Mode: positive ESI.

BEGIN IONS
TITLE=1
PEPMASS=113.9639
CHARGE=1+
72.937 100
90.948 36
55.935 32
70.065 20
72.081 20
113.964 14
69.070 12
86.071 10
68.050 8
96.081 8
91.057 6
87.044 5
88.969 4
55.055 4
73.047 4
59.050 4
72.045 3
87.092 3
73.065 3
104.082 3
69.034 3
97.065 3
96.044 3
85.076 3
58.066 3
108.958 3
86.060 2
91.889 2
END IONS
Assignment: Probably not a sample metabolite as such: iron adduct ion, FeC2H4NO+. Estimated probability 0.97. Elutes at 0.7 min.

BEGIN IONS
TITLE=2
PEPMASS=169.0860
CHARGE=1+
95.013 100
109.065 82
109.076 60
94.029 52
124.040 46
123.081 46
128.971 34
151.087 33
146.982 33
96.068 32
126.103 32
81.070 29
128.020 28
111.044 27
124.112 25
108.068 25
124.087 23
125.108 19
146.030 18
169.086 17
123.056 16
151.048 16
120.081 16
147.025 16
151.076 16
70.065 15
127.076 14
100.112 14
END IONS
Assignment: Precursor loses H2O to 151.076, C2H2O to 127.076, CH2O2 to 123.081, C2H4O2 to 109.065. Small ions: 151.076 C9H11O2+, 127.076 C7H11O2+, 124.087 C6H10N3+, 124.040 C6H6NO2+, 123.081 C8H11O+, 123.056 C6H7N2O+, 120.081 C8H10N+, 111.044 C6H7O2+, 109.076 C6H9N2+, 109.065 C7H9O+, 95.013 C5H3O2+, 94.029 C5H4NO+, 81.070 C6H9+. Elutes at 0.7 min.

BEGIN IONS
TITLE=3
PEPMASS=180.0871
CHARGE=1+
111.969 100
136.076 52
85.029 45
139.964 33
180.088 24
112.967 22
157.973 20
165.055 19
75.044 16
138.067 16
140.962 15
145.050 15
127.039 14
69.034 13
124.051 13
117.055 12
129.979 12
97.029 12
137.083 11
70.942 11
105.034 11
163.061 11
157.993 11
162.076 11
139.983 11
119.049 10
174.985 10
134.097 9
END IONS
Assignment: Ion formula probably C6H14NO5+. Much of the strong signal is not assigned to this ion. Elutes at 0.8 min.

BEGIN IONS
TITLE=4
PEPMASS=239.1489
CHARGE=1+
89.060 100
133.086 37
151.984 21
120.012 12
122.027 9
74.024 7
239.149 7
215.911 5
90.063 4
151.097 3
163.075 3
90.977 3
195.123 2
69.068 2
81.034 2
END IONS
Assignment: Likely formula C10H22O6 ([M+H]+, ion C10H23O6+). Estimated probability 0.78. Elutes at 0.8 min.
Fragment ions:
- 89.060 C4H9O2+
- 133.086 C6H13O3+
- 239.149 precursor
Possible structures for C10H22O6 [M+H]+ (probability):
- pentaethylene glycol, OCCOCCOCCOCCOCCO 44%
- something else 56%

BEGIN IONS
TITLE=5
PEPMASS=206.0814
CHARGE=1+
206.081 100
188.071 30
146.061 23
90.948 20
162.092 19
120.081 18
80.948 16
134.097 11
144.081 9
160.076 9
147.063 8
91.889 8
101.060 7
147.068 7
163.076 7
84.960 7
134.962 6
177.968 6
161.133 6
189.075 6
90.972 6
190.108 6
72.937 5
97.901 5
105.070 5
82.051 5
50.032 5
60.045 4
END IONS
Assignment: Likely formula C11H11NO3 ([M+H]+, ion C11H12NO3+). Estimated probability 0.78. Elutes at 0.8 min.
Fragment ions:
- 60.045 C2H6NO+
- 101.060 C5H9O2+
- 105.070 C8H9+
- 120.081 C8H10N+ (loss of C3H2O3)
- 134.097 C9H12N+ (loss of C2O3)
- 144.081 C10H10N+ (loss of CH2O3)
- 146.061 C9H8NO+ (loss of C2H4O2)
- 147.068 C9H9NO+•
- 160.076 C10H10NO+ (loss of CH2O2)
- 162.092 C10H12NO+ (loss of CO2)
- 163.076 C10H11O2+ (loss of HNCO)
- 188.071 C11H10NO2+ (loss of H2O)
- 206.081 precursor
Possible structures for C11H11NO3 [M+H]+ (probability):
- 5-hydroxy-2,6-dimethyl-1H-indole-3-carboxylic acid, Cc1cc2[nH]c(C)c(C(=O)O)c2cc1O 14%
- something else 86%

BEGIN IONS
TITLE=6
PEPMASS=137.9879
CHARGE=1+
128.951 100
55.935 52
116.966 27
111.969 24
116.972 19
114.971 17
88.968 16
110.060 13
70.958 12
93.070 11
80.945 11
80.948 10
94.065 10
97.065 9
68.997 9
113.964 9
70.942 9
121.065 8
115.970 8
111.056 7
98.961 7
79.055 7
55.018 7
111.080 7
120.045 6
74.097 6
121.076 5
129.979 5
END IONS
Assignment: Likely inorganic or metal-containing ion. Estimated probability 0.80. Elutes at 0.7 min.

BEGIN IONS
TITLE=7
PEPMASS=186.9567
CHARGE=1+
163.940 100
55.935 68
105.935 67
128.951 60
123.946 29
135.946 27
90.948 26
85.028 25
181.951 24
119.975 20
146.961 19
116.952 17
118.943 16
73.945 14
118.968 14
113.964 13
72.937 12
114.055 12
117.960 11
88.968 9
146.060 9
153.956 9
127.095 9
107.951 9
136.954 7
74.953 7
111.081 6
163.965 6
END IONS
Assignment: Likely inorganic or metal-containing ion. Estimated probability 0.80. Elutes at 0.8 min.

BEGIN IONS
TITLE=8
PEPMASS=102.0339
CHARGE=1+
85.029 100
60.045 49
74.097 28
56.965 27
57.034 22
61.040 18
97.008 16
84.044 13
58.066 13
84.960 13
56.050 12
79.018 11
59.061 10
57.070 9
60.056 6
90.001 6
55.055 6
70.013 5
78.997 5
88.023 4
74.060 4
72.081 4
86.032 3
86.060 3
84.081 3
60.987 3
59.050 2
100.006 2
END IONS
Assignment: Not annotated. Elutes at 0.8 min.

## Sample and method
Organism: Homo sapiens
MS platform: Q Exactive
Study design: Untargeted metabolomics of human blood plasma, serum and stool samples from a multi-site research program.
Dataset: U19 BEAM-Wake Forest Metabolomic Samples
